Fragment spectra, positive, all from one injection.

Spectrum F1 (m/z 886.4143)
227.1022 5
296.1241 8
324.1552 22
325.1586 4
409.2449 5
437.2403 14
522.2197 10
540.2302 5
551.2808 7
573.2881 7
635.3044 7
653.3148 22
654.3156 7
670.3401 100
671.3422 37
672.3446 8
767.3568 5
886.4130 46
Likely formula C37H59N9O16 ([M+H]+, ion C37H60N9O16+). This scan alone may not settle the call. Retention 183 s.

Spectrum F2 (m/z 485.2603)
120.0803 15 "C8H10N+"
129.0648 27 "C5H9N2O2+"
167.0834 12 "C13H11+"
171.0768 12 "C7H11N2O3+"
183.0776 14
183.1478 100 "C10H19N2O+"
189.0867 28 "C7H13N2O4+"
197.1280 13 "C10H17N2O2+"
207.1108 12 "C11H15N2O2+"
217.0826 22 "C8H13N2O5+"
217.1280 24 "C8H17N4O3+"
243.1331 13 "C11H19N2O4+"
244.1292 43 "C10H18N3O4+"
262.1493 15
266.1134 78 "C12H16N3O4+"
341.1821 32
349.1713 13
351.2046 66
Composition C22H37N4O8+; not identified further. This scan alone may not settle the call. Retention 164 s.
Possible structures for C11H18N2O4 [2M+H]+ (probability): Pyroglutamylleucine, CC(C)CC(NC(=O)C1CCC(=O)N1)C(=O)O, p=0.30; PyroglutamylIsoleucine, CCC(C)C(NC(=O)C1CCC(=O)N1)C(=O)O, p=0.06; CC(C)CC1NC(=O)C(CCC(=O)O)NC1=O, p=0.03; other, p=0.61

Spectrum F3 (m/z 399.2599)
99.0526 20
110.0695 24 "C5H8N3+"
127.1213 37 "C7H15N2+"
129.1005 18 "C6H13N2O+"
139.0851 88 "C7H11N2O+"
140.0881 26
141.0994 23
143.1167 46 "C7H15N2O+"
156.0746 19 "C6H10N3O2+"
167.0805 31 "C8H11N2O2+"
167.1170 15 "C9H15N2O+"
183.1130 35 "C9H15N2O2+"
183.1482 16 "C10H19N2O+"
215.1393 71 "C10H19N2O3+"
216.1429 17
227.1377 18 "C11H19N2O3+"
229.1539 100 "C11H21N2O3+"
284.1578 30 "C13H22N3O4+"
Likely formula C19H34N4O5 ([M+H]+, ion C19H35N4O5+). This scan alone may not settle the call. Retention 183 s.

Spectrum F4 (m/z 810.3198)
171.0745 38 "C7H11N2O3+"
215.1385 100 "C10H19N2O3+"
219.0784 96
229.1169 35
231.0981 36
247.0750 88
272.1589 27
282.1095 26
300.1186 38
348.1742 28
376.1160 77
385.2434 86
435.2080 26
528.1729 32
546.1862 46
675.2230 32
693.2418 29
810.3203 52 "C31H52N7O16S+ (precursor)"
Tentative composition C31H52N7O16S+. Retention 172 s.
Possible structures for C31H51N7O16S [M+H]+ (probability): CSCCC(NC(=O)C(N)CC(=O)O)C(=O)NC(CCC(=O)O)C(=O)NC(CO)C(=O)NC(C(=O)NC(CCC(=O)O)C(=O)NC(C(=O)O)C(C)C)C(C)O (in silico), p=0.12; other, p=0.88

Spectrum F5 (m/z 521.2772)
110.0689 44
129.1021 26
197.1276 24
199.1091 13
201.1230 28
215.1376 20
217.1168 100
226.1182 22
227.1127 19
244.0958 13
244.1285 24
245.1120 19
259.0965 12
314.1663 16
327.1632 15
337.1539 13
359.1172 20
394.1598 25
No confident match or formula. Retention 174 s.

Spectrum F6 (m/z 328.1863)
84.0430 22 "C4H6NO+"
86.0953 37 "C5H12N+"
110.0691 12
118.0853 12 "C5H12NO2+"
129.1008 18 "C6H13N2O+"
130.0526 5
138.0910 28 "C8H12NO+"
139.0907 5
155.1178 10 "C8H15N2O+"
183.1126 100 "C9H15N2O2+"
183.1497 5 "C10H19N2O+"
184.1138 8
185.1636 44 "C10H21N2O+"
198.1248 5
209.0939 6
217.1552 25 "C10H21N2O3+"
229.1546 8 "C11H21N2O3+ loss of C4H5NO2"
244.1680 7
Tentative composition C15H26N3O5+. Retention 168 s.

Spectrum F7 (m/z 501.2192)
84.0422 14
102.0531 30
129.1011 5 "C6H13N2O+"
130.0477 28
141.0644 5 "C6H9N2O2+"
148.0591 33 "C5H10NO4+"
167.0803 5 "C8H11N2O2+"
195.0767 6 "C9H11N2O3+"
197.1278 100 "C10H17N2O2+"
198.1305 11
203.1022 5 "C8H15N2O4+"
213.0874 10 "C9H13N2O4+"
225.1228 21 "C11H17N2O3+"
241.0820 52 "C10H13N2O5+"
242.0835 5
259.0923 55 "C10H15N2O6+"
260.0956 5
354.1686 5
Likely formula C21H32N4O10 ([M+H]+, ion C21H33N4O10+). Class: Polypeptides. Retention 173 s.
Possible structures for C21H32N4O10 [M+H]+ (probability): CC(C)CC(NC(=O)C1CCC(=O)N1)C(=O)NC(CCC(=O)O)C(=O)NC(CCC(=O)O)C(=O)O (in silico), p=0.08; CCC(C)C(NC(=O)C1CCC(=O)N1)C(=O)NC(CCC(=O)O)C(=O)NC(CCC(=O)O)C(=O)O (in silico), p=0.07; other, p=0.85

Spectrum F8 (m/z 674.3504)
147.0750 8 "C5H11N2O3+"
227.1026 3
233.1283 12 "C13H17N2O2+"
244.1288 100
245.1321 11
261.1232 7 "C14H17N2O3+"
268.1653 5 "C13H22N3O3+"
407.1926 5
504.2451 22
505.2481 6
674.3514 2 "C32H48N7O9+ (precursor)"
Tentatively CC(N)C(=O)NC(C(=O)N1CCCC1C(=O)NC(Cc1ccc(O)cc1)C(=O)N1CCCC1C(=O)NC(CCC(N)=O)C(=O)O)C(C)C or a related isomer (C32H47N7O9, [M+H]+). Retention 176 s.
Possible structures for C32H47N7O9 [M+H]+ (probability): CC(N)C(=O)NC(C(=O)N1CCCC1C(=O)NC(Cc1ccc(O)cc1)C(=O)N1CCCC1C(=O)NC(CCC(N)=O)C(=O)O)C(C)C, p=0.51; other, p=0.49

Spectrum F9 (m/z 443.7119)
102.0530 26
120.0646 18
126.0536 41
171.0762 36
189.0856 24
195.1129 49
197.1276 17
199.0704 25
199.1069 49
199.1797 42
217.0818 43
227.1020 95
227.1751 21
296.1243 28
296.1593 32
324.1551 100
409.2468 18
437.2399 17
Small ions: 120.0646 C4H10NO3+. Retention 182 s.

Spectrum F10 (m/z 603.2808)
130.0479 15
147.0750 39 "C5H11N2O3+"
155.0796 9
169.1315 9
171.0743 19
183.1481 100 "C10H19N2O+"
184.1513 9
211.1427 34 "C11H19N2O2+"
217.1204 9
219.0792 27
228.1331 12 "C10H18N3O3+"
233.1280 9 "C13H17N2O2+"
244.1283 21 "C10H18N3O4+"
245.1128 10
247.0735 14
260.1590 18 "C11H22N3O4+"
344.1271 9 "C14H22N3O5S+"
357.2129 33
Likely formula C25H42N6O9S ([M+H]+, ion C25H43N6O9S+). This scan alone may not settle the call. Retention 177 s.

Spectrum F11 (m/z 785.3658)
227.1011 8
244.1292 8
296.1254 7
314.1716 5
324.1551 23
340.1855 6
358.1732 12
409.2419 6
437.2362 10
472.2440 7
522.2223 8
552.2645 14
569.2925 100
570.2982 29
618.2930 5
635.3007 6
653.3126 10 "C29H45N6O11+"
785.3663 22 "C33H53N8O14+ (precursor)"
Tentative composition C33H53N8O14+. Retention 169 s.

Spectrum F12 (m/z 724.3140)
120.0798 16 "C8H10N+"
157.0957 14 "C7H13N2O2+"
185.0912 32 "C8H13N2O3+"
217.0812 40
235.1071 12 "C12H15N2O3+"
244.1286 18
253.1178 23
288.1190 26
314.1485 25 "C17H20N3O3+"
332.1610 18
419.1931 13
428.2139 64
429.2158 13
437.2026 100
438.2053 22
508.2384 19
601.2612 11
724.3144 22 "C31H46N7O13+ (precursor)"
Likely formula C31H45N7O13 ([M+H]+, ion C31H46N7O13+). Retention 181 s.
Possible structures for C31H45N7O13 [M+H]+ (probability): CC(NC(=O)C(CCC(=O)O)NC(=O)C(N)CO)C(=O)N1CCCC1C(=O)NC(CO)C(=O)NC(Cc1ccccc1)C(=O)NC(CO)C(=O)O (in silico), p=0.16; CC(NC(=O)C(CO)NC(=O)C(N)CCC(=O)O)C(=O)N1CCCC1C(=O)NC(CO)C(=O)NC(Cc1ccccc1)C(=O)NC(CO)C(=O)O (in silico), p=0.04; other, p=0.80

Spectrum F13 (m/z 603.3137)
130.0493 5 "C5H8NO3+"
136.0740 12 "C8H10NO+"
147.0755 25 "C5H11N2O3+"
169.1328 18 "C9H17N2O+"
197.1282 21 "C10H17N2O2+"
198.1302 3
227.1026 7
233.1284 10 "C13H17N2O2+"
244.1293 100
245.1328 11
261.1245 6
314.1729 4
332.1445 3
342.1815 3
360.1928 2
407.1930 6
504.2474 3
603.3169 12 "C29H43N6O8+ (precursor)"
Likely CC(C)C(N)C(=O)N1CCCC1C(=O)NC(Cc1ccc(O)cc1)C(=O)N1CCCC1C(=O)NC(CCC(N)=O)C(=O)O or a close isomer (C29H42N6O8, [M+H]+). Class: Polypeptides. Retention 166 s.
Possible structures for C29H42N6O8 [M+H]+ (probability): CC(C)C(N)C(=O)N1CCCC1C(=O)NC(Cc1ccc(O)cc1)C(=O)N1CCCC1C(=O)NC(CCC(N)=O)C(=O)O, p=0.80; other, p=0.20

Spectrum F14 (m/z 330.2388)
84.0406 9
86.0933 33
87.0995 10
91.0518 13
110.0716 12 "C5H8N3+"
129.1009 24 "C6H13N2O+"
130.0472 12
136.0738 100 "C8H10NO+"
137.0760 11
146.0581 11 "C9H8NO+"
157.1083 9
167.1137 10
183.1107 12 "C9H15N2O2+"
183.1506 10
185.1644 17 "C10H21N2O+"
217.1504 16
226.1654 11
244.1679 13
Likely formula C16H31N3O4 ([M+H]+, ion C16H32N3O4+). This scan alone may not settle the call. Retention 171 s.
Possible structures for C16H31N3O4 [M+H]+ (probability): Ile-Val-Val, CCC(C)C(N)C(=O)NC(C(=O)NC(C(=O)O)C(C)C)C(C)C, p=0.18; Leu-Val-Val, CC(C)CC(N)C(=O)NC(C(=O)NC(C(=O)O)C(C)C)C(C)C, p=0.16; other, p=0.66

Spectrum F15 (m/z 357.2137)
84.0415 19
84.0783 18
102.0537 14 "C4H8NO2+"
115.0850 43 "C5H11N2O+"
129.1009 100 "C6H13N2O+"
130.0491 23 "C5H8NO3+"
148.0588 32 "C5H10NO4+"
181.1320 22 "C10H17N2O+"
183.1488 31 "C10H19N2O+"
197.1290 17 "C10H17N2O2+"
198.1236 37 "C9H16N3O2+"
200.1727 10
201.1218 13 "C9H17N2O3+"
210.1580 26 "C11H20N3O+"
226.1182 91 "C10H16N3O3+"
228.1719 22
294.1805 14 "C15H24N3O3+ loss of CH5NO2"
325.2255 11
Likely formula C16H28N4O5 ([M+H]+, ion C16H29N4O5+). Retention 168 s.
Possible structures for C16H28N4O5 [M+H]+ (probability): Pro-Gln-Ile, CCC(C)C(NC(=O)C(CCC(N)=O)NC(=O)C1CCCN1)C(=O)O, p=0.16; other, p=0.84

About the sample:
Source: Staphylococcus aureus
MS platform: impact
Study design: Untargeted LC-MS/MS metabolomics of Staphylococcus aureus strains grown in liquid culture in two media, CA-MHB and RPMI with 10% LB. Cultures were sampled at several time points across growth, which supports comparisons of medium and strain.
Method: positive polarity, MS2
Strain: D592
Medium: CA-MHB
Time: 0.75 h
Dataset: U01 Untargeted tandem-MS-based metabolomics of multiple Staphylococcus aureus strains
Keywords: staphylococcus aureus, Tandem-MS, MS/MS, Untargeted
